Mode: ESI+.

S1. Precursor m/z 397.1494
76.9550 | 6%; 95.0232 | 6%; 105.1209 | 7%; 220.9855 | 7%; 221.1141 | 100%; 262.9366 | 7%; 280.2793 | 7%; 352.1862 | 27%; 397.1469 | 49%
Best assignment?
Best ion formula, uncertain: C17H26NaO9+. This scan alone may not settle the call. Confidence 0.69. tR 1.8 min.
Peak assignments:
  m/z 397.1469 C17H26NaO9+ precursor
  m/z 221.1141 C11H18NaO3+ loss of C6H8O6

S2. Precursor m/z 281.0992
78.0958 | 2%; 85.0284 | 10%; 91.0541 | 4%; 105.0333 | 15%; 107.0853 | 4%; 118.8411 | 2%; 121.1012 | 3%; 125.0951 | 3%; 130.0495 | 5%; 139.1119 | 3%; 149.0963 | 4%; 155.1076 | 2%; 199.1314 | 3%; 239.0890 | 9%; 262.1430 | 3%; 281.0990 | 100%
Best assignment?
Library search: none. No formula scored well. Precursor loses C2H2O to 239.0890. Low-mass fragments fit 149.0963 C10H13O+, 139.1119 C9H15O+, 130.0495 C5H8NO3+, 121.1012 C9H13+, 107.0853 C8H11+, 91.0541 C7H7+, 85.0284 C4H5O2+. tR 1.8 min.

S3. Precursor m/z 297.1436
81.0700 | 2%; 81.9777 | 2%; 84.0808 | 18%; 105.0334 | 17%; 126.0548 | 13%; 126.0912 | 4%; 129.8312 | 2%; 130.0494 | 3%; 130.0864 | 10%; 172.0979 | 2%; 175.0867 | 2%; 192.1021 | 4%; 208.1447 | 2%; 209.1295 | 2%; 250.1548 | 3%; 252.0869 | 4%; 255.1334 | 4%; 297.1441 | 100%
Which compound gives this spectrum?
C14H21N2O5+; most likely C14H20N2O5 as [M+H]+. No structure assigned. Class: Carboxylic acids and derivatives. This scan alone may not settle the call. Confidence 0.85. tR 1.8 min.
Peak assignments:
  m/z 297.1441 C14H21N2O5+ precursor
  m/z 255.1334 C12H19N2O4+ loss of C2H2O
  m/z 252.0869 C12H14NO5+ loss of C2H7N
  m/z 209.1295 C11H17N2O2+ loss of C3H4O3
  m/z 192.1021 C11H14NO2+ loss of C3H7NO3
  m/z 175.0867 C10H11N2O+ loss of C4H10O4
  m/z 130.0864 C6H12NO2+ loss of C8H9NO3
  m/z 130.0494 C5H8NO3+ loss of C9H13NO2
  m/z 126.0912 C7H12NO+ loss of C7H9NO4
  m/z 126.0548 C6H8NO2+ loss of C8H13NO3
  m/z 105.0334 C7H5O+ loss of C7H16N2O4
  m/z 84.0808 C5H10N+
  m/z 81.0700 C6H9+
Possible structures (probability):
  CC(=O)NC(CCCCn1ccc(=O)c(O)c1C)C(=O)O as [M+H]+ (in silico): 5%
  CC(=O)NC(CCCC[n+]1cc(O)cc(CO)c1)C(=O)O as [M]+: 5%
  CC(=O)NC(CCCCn1cc(O)c(=O)cc1C)C(=O)O as [M+H]+ (in silico): 4%
  none of these: 86%

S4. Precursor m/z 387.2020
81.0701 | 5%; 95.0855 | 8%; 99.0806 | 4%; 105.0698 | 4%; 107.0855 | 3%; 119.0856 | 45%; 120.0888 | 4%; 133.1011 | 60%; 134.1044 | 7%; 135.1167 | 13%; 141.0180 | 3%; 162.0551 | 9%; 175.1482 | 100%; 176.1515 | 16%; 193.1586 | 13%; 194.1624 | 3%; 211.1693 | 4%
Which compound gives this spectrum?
C19H31O8+; most likely C19H30O8 as [M+H]+. No structure assigned. Confidence 0.83. tR 2.0 min.
Peak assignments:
  m/z 193.1586 C13H21O+ loss of C6H10O7
  m/z 175.1482 C13H19+
  m/z 135.1167 C10H15+
  m/z 133.1011 C10H13+
  m/z 119.0856 C9H11+
  m/z 105.0698 C8H9+
  m/z 99.0806 C6H11O+
  m/z 95.0855 C7H11+
  m/z 81.0701 C6H9+

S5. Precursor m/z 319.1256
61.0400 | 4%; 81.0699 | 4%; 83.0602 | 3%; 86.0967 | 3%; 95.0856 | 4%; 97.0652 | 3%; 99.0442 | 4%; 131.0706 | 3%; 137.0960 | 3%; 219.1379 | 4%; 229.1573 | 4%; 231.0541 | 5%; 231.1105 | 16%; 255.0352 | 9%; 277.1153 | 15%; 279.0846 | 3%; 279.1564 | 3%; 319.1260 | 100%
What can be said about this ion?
C14H20N2NaO5+; most likely C14H20N2O5 as [M+Na]+. No structure assigned. This scan alone may not settle the call. Confidence 0.71. tR 2.2 min.
Peak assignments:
  m/z 319.1260 C14H20N2NaO5+ precursor
  m/z 277.1153 C12H18N2NaO4+ loss of C2H2O
  m/z 231.1105 C11H16N2NaO2+ loss of C3H4O3
  m/z 137.0960 C9H13O+ loss of C5H7N2NaO4
  m/z 131.0706 C6H11O3+ loss of C8H9N2NaO2
  m/z 99.0442 C5H7O2+
  m/z 97.0652 C6H9O+
  m/z 95.0856 C7H11+
  m/z 86.0967 C5H12N+
  m/z 83.0602 C4H7N2+
  m/z 81.0699 C6H9+
Possible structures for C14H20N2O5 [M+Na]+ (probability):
  CC(=O)NC(CCCCn1c(C=O)ccc1CO)C(=O)O (in silico): 12%
  CC=CC1CC(C(=O)O)N2C(=O)CC(O)C(NC(C)=O)C12: 5%
  none of these: 83%

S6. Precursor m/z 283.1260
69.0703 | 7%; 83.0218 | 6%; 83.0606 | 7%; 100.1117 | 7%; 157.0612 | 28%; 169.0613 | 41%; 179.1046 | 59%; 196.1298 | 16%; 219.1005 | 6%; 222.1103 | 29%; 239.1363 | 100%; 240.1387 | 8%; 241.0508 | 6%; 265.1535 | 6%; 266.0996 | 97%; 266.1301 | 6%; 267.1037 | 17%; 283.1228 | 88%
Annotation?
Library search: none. Candidate ion formulas, none certain: C11H20N2NaO5+, score 0.51. If right, neutral C11H20N2O5, [M+Na]+. Under C11H20N2NaO5+: main product ions: 266.0996 C11H17NNaO5+, 239.1363 C10H20N2NaO3+, 222.1103 C10H17NNaO3+, 179.1046 C9H16NaO2+, 169.0613 C7H9N2O3+, 157.0612 C6H9N2O3+, 100.1117 C6H14N+, 83.0606 C4H7N2+, 69.0703 C5H9+. Precursor loses NH3 to 266.0996, CO2 to 239.1363. tR 2.2 min.

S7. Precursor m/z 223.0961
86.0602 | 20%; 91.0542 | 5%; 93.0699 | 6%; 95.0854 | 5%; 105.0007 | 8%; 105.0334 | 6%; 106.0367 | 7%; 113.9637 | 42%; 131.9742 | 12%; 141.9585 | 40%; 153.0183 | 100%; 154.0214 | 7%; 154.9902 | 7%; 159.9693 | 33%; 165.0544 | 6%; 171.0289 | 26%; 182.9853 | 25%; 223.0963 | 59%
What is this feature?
Best ion formula, uncertain: C12H15O4+. The call may need more than this one scan. Some main peaks are unassigned, so the spectrum may be mixed. tR 2.3 min.

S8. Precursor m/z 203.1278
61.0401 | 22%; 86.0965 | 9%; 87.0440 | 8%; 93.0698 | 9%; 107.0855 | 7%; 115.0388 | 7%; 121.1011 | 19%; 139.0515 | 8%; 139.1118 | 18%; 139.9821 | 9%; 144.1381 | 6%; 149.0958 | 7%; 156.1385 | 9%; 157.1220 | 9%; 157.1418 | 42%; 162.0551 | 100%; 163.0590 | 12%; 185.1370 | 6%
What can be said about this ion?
Best ion formula, uncertain: C10H19O4+. Some main peaks are unassigned, so the spectrum may be mixed. tR 2.3 min.

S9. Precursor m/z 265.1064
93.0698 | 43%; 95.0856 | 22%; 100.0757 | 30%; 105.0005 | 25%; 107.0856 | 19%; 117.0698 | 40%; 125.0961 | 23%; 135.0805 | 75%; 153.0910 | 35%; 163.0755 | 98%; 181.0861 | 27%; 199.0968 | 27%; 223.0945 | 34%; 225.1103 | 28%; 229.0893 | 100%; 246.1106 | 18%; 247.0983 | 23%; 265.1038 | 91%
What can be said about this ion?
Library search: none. No formula scored well. Low-mass fragments fit 135.0805 C9H11O+, 125.0961 C8H13O+, 117.0698 C9H9+, 107.0856 C8H11+, 100.0757 C5H10NO+, 95.0856 C7H11+, 93.0698 C7H9+. tR 2.3 min.

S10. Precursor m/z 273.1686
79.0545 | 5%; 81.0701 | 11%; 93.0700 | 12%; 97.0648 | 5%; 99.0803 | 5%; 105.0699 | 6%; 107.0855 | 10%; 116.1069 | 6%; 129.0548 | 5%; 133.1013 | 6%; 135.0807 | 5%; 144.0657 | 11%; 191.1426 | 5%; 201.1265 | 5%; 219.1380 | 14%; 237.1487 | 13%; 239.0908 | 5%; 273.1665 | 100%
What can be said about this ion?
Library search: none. No formula scored well. Precursor loses 3 H2O to 219.1380. Low-mass fragments fit 133.1013 C10H13+, 129.0548 C6H9O3+, 116.1069 C6H14NO+, 107.0855 C8H11+, 105.0699 C8H9+, 97.0648 C6H9O+, 93.0700 C7H9+, 81.0701 C6H9+, 79.0545 C6H7+. tR 2.3 min.

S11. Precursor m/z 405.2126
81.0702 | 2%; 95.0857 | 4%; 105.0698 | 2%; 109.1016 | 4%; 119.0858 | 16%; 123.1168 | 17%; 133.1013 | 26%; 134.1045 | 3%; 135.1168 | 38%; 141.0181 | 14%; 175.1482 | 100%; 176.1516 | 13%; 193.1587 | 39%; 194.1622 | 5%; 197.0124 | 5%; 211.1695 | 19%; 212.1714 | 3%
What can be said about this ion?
C19H33O9+; most likely C19H32O9 as [M+H]+. No structure assigned. Confidence 0.85. tR 2.4 min.
Peak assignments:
  m/z 211.1695 C13H23O2+ loss of C6H10O7
  m/z 193.1587 C13H21O+
  m/z 175.1482 C13H19+
  m/z 141.0181 C6H5O4+
  m/z 135.1168 C10H15+
  m/z 133.1013 C10H13+
  m/z 123.1168 C9H15+
  m/z 119.0858 C9H11+
  m/z 109.1016 C8H13+
  m/z 95.0857 C7H11+

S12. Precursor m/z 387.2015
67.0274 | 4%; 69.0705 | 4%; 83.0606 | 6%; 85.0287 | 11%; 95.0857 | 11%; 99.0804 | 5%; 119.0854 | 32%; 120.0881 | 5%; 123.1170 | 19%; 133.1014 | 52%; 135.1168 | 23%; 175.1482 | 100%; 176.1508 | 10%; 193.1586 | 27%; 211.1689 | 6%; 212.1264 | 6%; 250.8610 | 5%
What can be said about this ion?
C19H31O8+; most likely C19H30O8 as [M+H]+. No structure assigned. Confidence 0.81. tR 2.4 min.
Peak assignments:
  m/z 211.1689 C13H23O2+ loss of C6H8O6
  m/z 193.1586 C13H21O+ loss of C6H10O7
  m/z 175.1482 C13H19+
  m/z 135.1168 C10H15+
  m/z 133.1014 C10H13+
  m/z 123.1170 C9H15+
  m/z 119.0854 C9H11+
  m/z 99.0804 C6H11O+
  m/z 95.0857 C7H11+
  m/z 85.0287 C4H5O2+
  m/z 69.0705 C5H9+

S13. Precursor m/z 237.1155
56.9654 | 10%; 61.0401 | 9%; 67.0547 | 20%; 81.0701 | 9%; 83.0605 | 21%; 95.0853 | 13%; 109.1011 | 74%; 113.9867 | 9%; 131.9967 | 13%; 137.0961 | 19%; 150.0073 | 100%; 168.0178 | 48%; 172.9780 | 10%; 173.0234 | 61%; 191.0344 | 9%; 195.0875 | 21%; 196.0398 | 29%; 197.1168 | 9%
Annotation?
Ion formula C10H21O4S+; adduct and structure open. This scan alone may not settle the call. Some main peaks are unassigned, so the spectrum may be mixed. tR 2.5 min.

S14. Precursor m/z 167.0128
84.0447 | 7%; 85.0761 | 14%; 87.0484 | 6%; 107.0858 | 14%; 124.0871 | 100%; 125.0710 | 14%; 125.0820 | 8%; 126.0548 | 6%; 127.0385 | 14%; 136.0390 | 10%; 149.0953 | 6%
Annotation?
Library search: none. No formula scored well. tR 2.6 min.

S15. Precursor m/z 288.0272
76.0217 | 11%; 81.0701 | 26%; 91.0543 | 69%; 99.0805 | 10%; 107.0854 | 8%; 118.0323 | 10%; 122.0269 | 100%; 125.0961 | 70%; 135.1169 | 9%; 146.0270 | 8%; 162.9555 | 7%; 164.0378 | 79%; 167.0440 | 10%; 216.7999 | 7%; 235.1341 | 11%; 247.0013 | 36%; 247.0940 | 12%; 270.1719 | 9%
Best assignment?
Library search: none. No formula scored well. Low-mass fragments fit 107.0854 C8H11+, 91.0543 C7H7+, 81.0701 C6H9+. tR 2.8 min.

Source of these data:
Organism or sample type: Rattus norvegicus
Mass spectrometer: Q Exactive
Preparation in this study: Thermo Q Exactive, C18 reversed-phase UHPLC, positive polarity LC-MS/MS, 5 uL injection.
Sample metadata: material: urine; method: C18 RP-UHPLC, Q Exactive, positive mode
Tags: Urine, Plasma, metabolomics
Accession: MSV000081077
